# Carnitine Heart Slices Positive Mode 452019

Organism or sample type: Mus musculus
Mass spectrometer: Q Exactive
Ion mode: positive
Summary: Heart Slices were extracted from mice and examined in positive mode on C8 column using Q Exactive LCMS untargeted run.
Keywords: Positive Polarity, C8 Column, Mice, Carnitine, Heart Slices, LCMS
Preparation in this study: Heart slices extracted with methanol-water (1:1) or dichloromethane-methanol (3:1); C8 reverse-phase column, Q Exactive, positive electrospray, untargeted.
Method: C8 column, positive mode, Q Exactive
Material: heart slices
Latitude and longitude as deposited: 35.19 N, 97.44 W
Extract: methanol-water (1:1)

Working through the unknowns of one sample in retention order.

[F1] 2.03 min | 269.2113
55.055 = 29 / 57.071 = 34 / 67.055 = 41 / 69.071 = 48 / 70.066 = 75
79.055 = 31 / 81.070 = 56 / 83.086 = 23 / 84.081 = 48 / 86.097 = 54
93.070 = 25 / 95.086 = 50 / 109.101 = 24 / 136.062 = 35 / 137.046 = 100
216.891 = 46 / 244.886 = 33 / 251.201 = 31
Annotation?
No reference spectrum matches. No confident formula. Mass differences fit H2O to 251.201. Fragments with one fitting formula: 109.101 C8H13+, 95.086 C7H11+, 93.070 C7H9+, 83.086 C6H11+, 81.070 C6H9+, 79.055 C6H7+, 69.071 C5H9+, 67.055 C5H7+, 57.071 C4H9+, 55.055 C4H7+.

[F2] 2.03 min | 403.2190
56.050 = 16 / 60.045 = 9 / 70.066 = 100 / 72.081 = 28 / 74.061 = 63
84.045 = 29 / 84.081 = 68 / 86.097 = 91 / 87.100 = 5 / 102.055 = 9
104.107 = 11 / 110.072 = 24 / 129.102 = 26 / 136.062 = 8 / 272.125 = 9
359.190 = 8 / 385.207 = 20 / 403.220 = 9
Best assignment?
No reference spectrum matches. Tentative formulas, best first: C17H31N4O7+ (score 0.25, explains 86%). Fragments with one fitting formula: 110.072 C5H8N3+, 104.107 C5H14NO+, 102.055 C4H8NO2+, 86.097 C5H12N+, 84.081 C5H10N+, 84.045 C4H6NO+, 74.061 C3H8NO+, 72.081 C4H10N+, 70.066 C4H8N+, 60.045 C2H6NO+, 56.050 C3H6N+. Possible markers: 110.072 (histidine immonium), 84.081 (lysine or pipecolate immonium), 84.045 (glutamate or glutamine fragment).

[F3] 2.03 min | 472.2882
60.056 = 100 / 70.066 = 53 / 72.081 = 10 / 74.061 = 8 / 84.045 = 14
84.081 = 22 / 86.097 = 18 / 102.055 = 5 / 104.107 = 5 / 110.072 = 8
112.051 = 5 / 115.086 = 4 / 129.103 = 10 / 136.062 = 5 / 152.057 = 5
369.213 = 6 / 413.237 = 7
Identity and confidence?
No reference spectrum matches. No confident formula. Fragments with one fitting formula: 129.103 C6H13N2O+, 112.051 C4H6N3O+, 110.072 C5H8N3+, 102.055 C4H8NO2+, 86.097 C5H12N+, 84.081 C5H10N+, 84.045 C4H6NO+, 74.061 C3H8NO+, 72.081 C4H10N+, 70.066 C4H8N+. Possible markers: 84.081 (lysine or pipecolate immonium), 70.066 (proline immonium).

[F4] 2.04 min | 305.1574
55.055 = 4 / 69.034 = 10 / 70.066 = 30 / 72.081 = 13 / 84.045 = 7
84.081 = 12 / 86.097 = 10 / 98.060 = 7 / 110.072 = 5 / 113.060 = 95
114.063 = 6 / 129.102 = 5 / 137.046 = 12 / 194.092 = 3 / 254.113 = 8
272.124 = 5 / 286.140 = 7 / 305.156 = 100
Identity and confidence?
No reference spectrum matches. No confident formula. Fragments with one fitting formula: 98.060 C5H8NO+, 86.097 C5H12N+, 84.081 C5H10N+, 84.045 C4H6NO+, 72.081 C4H10N+, 70.066 C4H8N+, 69.034 C4H5O+. Possible markers: 70.066 (proline immonium).

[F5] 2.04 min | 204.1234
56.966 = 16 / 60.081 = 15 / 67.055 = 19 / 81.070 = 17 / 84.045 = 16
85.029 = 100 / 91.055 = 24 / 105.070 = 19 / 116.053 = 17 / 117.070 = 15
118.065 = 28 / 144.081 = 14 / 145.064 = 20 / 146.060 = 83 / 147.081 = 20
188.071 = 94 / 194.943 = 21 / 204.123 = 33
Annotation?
The ion is C9H18NO4+.

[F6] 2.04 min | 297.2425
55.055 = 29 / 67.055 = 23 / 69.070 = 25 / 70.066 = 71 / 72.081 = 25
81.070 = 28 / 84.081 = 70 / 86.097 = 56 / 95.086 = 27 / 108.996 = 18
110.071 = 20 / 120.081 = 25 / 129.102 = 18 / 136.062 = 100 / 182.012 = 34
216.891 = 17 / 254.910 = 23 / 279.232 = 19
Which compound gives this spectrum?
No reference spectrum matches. No confident formula. Mass differences fit H2O to 279.232. Fragments with one fitting formula: 95.086 C7H11+, 86.097 C5H12N+, 84.081 C5H10N+, 81.070 C6H9+, 72.081 C4H10N+, 70.066 C4H8N+, 69.070 C5H9+, 67.055 C5H7+, 55.055 C4H7+. Possible markers: 86.097 (leucine or isoleucine immonium), 84.081 (lysine or pipecolate immonium), 70.066 (proline immonium).

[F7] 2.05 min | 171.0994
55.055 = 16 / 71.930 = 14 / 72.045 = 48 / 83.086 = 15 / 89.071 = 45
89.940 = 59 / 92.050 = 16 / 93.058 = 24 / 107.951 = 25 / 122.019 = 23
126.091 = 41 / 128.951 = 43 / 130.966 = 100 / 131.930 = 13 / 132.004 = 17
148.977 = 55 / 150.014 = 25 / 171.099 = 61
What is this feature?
Ion formula probably C12H12N+. The selected precursor is its M+1 isotope peak.

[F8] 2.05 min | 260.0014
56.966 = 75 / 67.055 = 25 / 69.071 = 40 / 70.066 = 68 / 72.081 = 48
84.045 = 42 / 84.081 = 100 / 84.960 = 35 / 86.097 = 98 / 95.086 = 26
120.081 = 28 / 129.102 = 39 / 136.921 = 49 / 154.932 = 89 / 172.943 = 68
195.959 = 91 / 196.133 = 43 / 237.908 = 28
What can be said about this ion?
Likely calcium adduct ion: CaC6H10N3O4S+. Confidence 0.53.
